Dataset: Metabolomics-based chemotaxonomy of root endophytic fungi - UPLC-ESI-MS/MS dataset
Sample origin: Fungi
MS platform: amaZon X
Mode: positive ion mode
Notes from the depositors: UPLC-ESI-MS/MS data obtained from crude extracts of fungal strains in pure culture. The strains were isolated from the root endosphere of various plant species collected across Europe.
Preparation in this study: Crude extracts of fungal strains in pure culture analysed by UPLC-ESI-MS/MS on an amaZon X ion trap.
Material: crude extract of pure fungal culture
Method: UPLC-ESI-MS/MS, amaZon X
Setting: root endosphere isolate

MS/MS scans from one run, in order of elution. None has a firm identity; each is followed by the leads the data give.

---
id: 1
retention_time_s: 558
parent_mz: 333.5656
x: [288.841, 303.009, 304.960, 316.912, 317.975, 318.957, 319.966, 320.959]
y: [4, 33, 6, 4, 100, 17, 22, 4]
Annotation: Likely inorganic or metal-containing ion.

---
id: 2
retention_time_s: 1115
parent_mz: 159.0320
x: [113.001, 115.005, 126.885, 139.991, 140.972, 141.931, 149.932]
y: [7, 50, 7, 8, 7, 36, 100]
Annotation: Likely inorganic or metal-containing ion.

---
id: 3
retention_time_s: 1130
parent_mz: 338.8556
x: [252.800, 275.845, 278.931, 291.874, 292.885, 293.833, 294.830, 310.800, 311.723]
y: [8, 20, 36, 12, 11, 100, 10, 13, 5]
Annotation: Likely inorganic or metal-containing ion.

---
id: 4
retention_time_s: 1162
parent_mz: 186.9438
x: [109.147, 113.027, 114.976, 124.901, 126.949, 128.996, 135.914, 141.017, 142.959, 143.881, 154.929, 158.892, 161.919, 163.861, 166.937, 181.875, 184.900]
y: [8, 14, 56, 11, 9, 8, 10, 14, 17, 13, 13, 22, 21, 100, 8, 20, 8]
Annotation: Likely inorganic or metal-containing ion.
